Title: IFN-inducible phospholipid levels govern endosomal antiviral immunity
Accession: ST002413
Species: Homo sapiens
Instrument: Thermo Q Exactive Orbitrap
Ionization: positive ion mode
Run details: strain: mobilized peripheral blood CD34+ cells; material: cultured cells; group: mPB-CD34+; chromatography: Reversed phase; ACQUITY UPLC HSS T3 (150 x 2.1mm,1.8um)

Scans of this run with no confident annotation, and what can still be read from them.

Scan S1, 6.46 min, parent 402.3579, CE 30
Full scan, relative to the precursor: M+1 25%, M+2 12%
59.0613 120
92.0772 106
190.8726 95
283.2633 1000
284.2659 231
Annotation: Best ion formula, uncertain: C23H48NO4+.
Annotated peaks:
283.2633 C18H35O2+
Ranked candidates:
0.07 CCCCCCCCCCCCCCCC(=O)OCCN(C)CCOCCO as [M+H]+ (in silico)
0.06 2-hexadecanoyloxyethyl-bis(2-hydroxyethyl)-methylazanium, CCCCCCCCCCCCCCCC(=O)OCC[N+](C)(CCO)CCO as [M]+
0.04 12-(oxan-2-yloxy)octadecanoic acid, CCCCCCC(CCCCCCCCCCC(=O)O)OC1CCCCO1 as [M+NH4]+
0.83 something else

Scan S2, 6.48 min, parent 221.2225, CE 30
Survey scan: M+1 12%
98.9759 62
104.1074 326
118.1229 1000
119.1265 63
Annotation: Low-mass fragments fit 118.1229 C6H16NO+, 104.1074 C5H14NO+.

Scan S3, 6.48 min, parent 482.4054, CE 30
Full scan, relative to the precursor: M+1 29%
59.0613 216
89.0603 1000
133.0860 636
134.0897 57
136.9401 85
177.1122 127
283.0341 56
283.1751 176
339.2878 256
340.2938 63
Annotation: C25H56NO7+; most likely C25H52O7 as [M+NH4]+. No structure assigned. This scan alone may not settle the call.
Ranked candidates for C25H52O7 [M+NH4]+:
0.25 CCCCCCCCCCCCCOCCOCCOCCOCCOCCOCCO
0.05 CCCCCCCCCCCC(C)OCCOCCOCCOCCOCCOCCO (in silico)
0.70 something else

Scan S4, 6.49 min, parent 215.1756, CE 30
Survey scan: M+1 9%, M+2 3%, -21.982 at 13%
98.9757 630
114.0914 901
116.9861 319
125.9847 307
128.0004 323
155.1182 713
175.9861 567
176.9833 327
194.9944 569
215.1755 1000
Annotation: Best ion formula, uncertain: C11H23N2O2+. The call may need more than this one scan. Some main peaks are unassigned, so the spectrum may be mixed.

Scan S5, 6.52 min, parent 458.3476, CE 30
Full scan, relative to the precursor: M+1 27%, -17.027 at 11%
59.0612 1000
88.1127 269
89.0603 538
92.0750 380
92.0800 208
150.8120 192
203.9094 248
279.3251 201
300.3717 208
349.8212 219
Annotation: Low-mass fragments fit 89.0603 C4H9O2+, 88.1127 C5H14N+, 59.0612 C2H7N2+.

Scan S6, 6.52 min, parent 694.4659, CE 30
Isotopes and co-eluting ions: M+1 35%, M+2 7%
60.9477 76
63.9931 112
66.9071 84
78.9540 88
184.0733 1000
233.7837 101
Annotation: Best ion formula, uncertain: C35H69NO10P+.
Annotated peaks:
184.0733 C5H15NO4P+

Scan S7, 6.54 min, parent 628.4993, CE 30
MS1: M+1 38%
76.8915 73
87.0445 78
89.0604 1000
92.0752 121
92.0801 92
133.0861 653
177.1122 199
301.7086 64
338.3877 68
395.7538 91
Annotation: Tentatively CCCCCCCCCCCCCCOCCOCCOCCOCCOCCOCCOCCOCCOCCO or a related isomer (C32H66O10, [M+NH4]+).
Annotated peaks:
177.1122 C8H17O4+
133.0861 C6H13O3+
89.0604 C4H9O2+
87.0445 C4H7O2+
Ranked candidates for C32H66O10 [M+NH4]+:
0.63 CCCCCCCCCCCCCCOCCOCCOCCOCCOCCOCCOCCOCCOCCO
0.37 something else

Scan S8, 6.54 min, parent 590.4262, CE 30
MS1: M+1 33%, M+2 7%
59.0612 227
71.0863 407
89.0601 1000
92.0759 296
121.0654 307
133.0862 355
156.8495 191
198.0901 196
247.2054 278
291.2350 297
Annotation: C31H60NO9+; most likely C31H56O9 as [M+NH4]+. No structure assigned.
Annotated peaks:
198.0901 C10H14O4+•
121.0654 C8H9O+
71.0863 C5H11+
Ranked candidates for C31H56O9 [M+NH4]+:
0.48 CCCCCCCCCc1ccc(OCCOCCOCCOCCOCCOCCOCCOCCO)cc1
0.52 something else

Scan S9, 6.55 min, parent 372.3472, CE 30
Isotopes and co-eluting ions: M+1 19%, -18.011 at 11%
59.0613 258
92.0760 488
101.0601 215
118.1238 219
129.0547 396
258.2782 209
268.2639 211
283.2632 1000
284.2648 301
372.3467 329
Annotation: Best ion formula, uncertain: C22H46NO3+.

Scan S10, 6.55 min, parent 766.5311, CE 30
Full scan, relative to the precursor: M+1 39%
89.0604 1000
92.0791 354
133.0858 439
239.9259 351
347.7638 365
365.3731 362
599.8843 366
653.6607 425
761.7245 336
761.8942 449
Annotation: Best ion formula, uncertain: C39H76NO13+. Some main peaks are unassigned, so the spectrum may be mixed.

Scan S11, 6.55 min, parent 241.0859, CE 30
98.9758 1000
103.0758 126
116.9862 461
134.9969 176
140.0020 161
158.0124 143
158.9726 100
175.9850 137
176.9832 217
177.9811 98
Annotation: Low-mass fragments fit 103.0758 C5H11O2+. The spectrum may be mixed.

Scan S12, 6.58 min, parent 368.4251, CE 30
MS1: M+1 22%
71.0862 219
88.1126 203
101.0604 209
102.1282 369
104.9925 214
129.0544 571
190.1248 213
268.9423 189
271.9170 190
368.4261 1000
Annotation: Best ion formula, uncertain: C25H54N+. This scan alone may not settle the call. Some main peaks are unassigned, so the spectrum may be mixed.

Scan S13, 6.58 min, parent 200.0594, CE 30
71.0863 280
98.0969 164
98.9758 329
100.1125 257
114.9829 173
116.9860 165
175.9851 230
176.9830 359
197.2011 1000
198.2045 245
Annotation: Low-mass fragments fit 71.0863 C5H11+. The spectrum may be mixed.

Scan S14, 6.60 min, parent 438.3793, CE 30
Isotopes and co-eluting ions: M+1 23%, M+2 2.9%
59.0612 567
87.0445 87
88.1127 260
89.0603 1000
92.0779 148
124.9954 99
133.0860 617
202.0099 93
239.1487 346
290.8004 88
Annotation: Best ion formula, uncertain: C23H52NO6+.
Annotated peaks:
87.0445 C4H7O2+

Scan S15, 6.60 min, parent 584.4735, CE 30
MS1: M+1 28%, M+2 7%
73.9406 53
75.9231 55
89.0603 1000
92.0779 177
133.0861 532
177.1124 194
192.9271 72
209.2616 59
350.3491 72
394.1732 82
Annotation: Tentatively CCCCCCCCCCCCCCOCCOCCOCCOCCOCCOCCOCCOCCO or a related isomer (C30H62O9, [M+NH4]+).
Annotated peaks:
177.1124 C8H17O4+
133.0861 C6H13O3+
89.0603 C4H9O2+
Ranked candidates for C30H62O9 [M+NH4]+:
0.57 CCCCCCCCCCCCCCOCCOCCOCCOCCOCCOCCOCCOCCO
0.43 something else

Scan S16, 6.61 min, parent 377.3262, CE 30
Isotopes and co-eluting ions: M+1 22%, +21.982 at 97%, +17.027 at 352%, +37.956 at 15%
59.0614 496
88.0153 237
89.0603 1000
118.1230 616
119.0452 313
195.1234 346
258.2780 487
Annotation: Ion formula C21H45O5+; adduct and structure open. This ion alone may not settle the call.

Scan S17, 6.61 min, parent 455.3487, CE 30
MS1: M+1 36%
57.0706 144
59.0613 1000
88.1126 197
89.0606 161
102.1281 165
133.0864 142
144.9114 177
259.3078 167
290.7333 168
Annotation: Low-mass fragments fit 133.0864 C6H13O3+, 102.1281 C6H16N+, 89.0606 C4H9O2+, 88.1126 C5H14N+, 57.0706 C4H9+.

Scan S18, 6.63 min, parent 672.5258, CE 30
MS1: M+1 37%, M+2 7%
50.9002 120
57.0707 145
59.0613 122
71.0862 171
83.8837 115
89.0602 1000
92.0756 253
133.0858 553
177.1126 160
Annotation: Tentatively CCCCCCCCCCCCCCOCCOCCOCCOCCOCCOCCOCCOCCOCCOCCO or a related isomer (C34H70O11, [M+NH4]+).
Annotated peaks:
177.1126 C8H17O4+
133.0858 C6H13O3+
89.0602 C4H9O2+
71.0862 C5H11+
57.0707 C4H9+
Ranked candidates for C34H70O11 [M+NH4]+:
0.52 CCCCCCCCCCCCCCOCCOCCOCCOCCOCCOCCOCCOCCOCCOCCO
0.48 something else

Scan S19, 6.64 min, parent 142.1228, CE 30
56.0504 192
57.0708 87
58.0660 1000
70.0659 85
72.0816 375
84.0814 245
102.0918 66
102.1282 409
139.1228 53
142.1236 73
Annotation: C8H16NO+; most likely C8H15NO as [M+H]+. No structure assigned. The spectrum may be mixed.
Annotated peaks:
142.1236 C8H16NO+ (precursor)
102.0918 C5H12NO+
84.0814 C5H10N+
72.0816 C4H10N+
70.0659 C4H8N+
58.0660 C3H8N+
57.0708 C4H9+
56.0504 C3H6N+

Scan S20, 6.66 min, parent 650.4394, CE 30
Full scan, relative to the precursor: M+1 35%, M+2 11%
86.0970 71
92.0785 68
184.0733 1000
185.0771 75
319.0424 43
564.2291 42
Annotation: Tentatively the lipid PC 25:1;O (C33H64NO9P, [M+H]+).
Annotated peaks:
184.0733 C5H15NO4P+
86.0970 C5H12N+

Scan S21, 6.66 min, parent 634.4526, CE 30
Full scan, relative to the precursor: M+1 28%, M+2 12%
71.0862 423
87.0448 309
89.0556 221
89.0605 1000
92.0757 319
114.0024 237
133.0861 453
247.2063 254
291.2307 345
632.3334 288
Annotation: [M+NH4]+ of C33H60O10; best candidate, uncertain: Nonoxynol-9, CCCCCCCCCc1ccc(OCCOCCOCCOCCOCCOCCOCCOCCOCCO)cc1. Class: Phenol ethers.
Annotated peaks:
247.2063 C17H27O+
133.0861 C6H13O3+
89.0605 C4H9O2+
87.0448 C4H7O2+
71.0862 C5H11+
Ranked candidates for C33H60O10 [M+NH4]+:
0.69 Nonoxynol-9, CCCCCCCCCc1ccc(OCCOCCOCCOCCOCCOCCOCCOCCOCCO)cc1
0.31 something else

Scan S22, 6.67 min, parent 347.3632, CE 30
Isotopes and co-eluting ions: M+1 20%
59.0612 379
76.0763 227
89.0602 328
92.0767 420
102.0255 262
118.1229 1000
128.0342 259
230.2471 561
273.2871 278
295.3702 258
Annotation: Low-mass fragments fit 128.0342 C5H6NO3+, 118.1229 C6H16NO+, 89.0602 C4H9O2+, 76.0763 C3H10NO+, 59.0612 C2H7N2+.

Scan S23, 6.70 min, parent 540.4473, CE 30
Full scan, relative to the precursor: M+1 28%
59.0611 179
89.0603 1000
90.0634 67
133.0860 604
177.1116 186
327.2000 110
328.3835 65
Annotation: Tentatively CCCCCCCCCCCCCCOCCOCCOCCOCCOCCOCCOCCO or a related isomer (C28H58O8, [M+NH4]+).
Ranked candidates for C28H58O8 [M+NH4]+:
0.59 CCCCCCCCCCCCCCOCCOCCOCCOCCOCCOCCOCCO
0.41 something else

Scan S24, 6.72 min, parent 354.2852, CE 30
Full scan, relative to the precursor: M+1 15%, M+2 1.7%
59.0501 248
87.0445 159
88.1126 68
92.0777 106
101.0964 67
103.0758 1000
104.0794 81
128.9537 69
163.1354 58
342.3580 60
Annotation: C17H40NO6+; most likely C17H36O6 as [M+NH4]+. No structure assigned. Class: Organooxygen compounds. This scan alone may not settle the call.
Annotated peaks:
103.0758 C5H11O2+
101.0964 C6H13O+
87.0445 C4H7O2+
59.0501 C3H7O+
Ranked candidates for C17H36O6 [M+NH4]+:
0.38 CCCCOCCOCCOCOCCOCCOCCCC
0.62 something else

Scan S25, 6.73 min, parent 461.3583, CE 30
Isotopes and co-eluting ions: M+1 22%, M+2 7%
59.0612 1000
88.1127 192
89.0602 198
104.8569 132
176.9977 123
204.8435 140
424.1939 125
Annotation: Best ion formula, uncertain: C24H49N2O6+. This ion alone may not settle the call.
Annotated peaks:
88.1127 C5H14N+
59.0612 C2H7N2+

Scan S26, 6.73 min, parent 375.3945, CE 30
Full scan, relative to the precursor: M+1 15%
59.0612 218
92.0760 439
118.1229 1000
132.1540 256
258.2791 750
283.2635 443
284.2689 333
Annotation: Low-mass fragments fit 118.1229 C6H16NO+, 59.0612 C2H7N2+.

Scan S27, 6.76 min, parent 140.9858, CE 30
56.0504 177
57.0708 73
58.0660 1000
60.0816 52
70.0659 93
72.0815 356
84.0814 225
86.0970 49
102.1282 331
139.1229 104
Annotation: Unassigned. The spectrum may be mixed.

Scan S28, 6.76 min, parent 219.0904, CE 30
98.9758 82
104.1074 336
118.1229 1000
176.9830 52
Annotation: Low-mass fragments fit 118.1229 C6H16NO+, 104.1074 C5H14NO+. The spectrum may be mixed.

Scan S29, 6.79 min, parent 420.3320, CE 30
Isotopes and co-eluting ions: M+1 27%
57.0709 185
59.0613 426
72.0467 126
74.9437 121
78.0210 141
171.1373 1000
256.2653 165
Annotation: Best ion formula, uncertain: C22H46NO6+. This scan alone may not settle the call.

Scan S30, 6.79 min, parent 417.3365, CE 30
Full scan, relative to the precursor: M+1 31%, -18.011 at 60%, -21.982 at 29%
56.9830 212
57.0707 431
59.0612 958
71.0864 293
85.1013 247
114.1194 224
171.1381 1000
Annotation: Best ion formula, uncertain: C27H45O3+. This scan alone may not settle the call.
Annotated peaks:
171.1381 C10H19O2+
85.1013 C6H13+
71.0864 C5H11+
57.0707 C4H9+

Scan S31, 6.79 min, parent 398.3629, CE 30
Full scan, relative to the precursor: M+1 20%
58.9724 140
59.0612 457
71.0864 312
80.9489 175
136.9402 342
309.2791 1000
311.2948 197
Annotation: C24H48NO3+; most likely C24H48NO3 as [M]+. No structure assigned.
Annotated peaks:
311.2948 C20H39O2+
309.2791 C20H37O2+
71.0864 C5H11+
Ranked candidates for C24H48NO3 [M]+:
0.40 CCCCCCCCC=CCCCCCCCC(=O)OCC[N+](C)(C)CCO
0.60 something else

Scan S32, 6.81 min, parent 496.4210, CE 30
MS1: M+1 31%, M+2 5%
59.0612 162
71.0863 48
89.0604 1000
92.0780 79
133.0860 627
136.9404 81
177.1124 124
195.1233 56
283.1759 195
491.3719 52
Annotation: C26H58NO7+; most likely C26H54O7 as [M+NH4]+. No structure assigned.
Annotated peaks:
283.1759 C12H27O7+
195.1233 C8H19O5+
71.0863 C5H11+
Ranked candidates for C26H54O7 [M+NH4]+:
0.30 3,6,9,12,15,18-Hexaoxadotriacontan-1-ol, CCCCCCCCCCCCCCOCCOCCOCCOCCOCCOCCO
0.07 CCCCCCCCCCCCC(C)OCCOCCOCCOCCOCCOCCO (in silico)
0.63 something else

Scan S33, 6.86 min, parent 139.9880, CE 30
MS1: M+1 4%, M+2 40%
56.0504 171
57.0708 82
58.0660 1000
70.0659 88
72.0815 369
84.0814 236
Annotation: No confident match or formula.

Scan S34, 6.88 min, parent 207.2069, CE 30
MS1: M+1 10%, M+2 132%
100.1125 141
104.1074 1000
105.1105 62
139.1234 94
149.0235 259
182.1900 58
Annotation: Best ion formula, uncertain: C10H27N2O2+. The call may need more than this one scan.
Annotated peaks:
104.1074 C5H14NO+
100.1125 C6H14N+
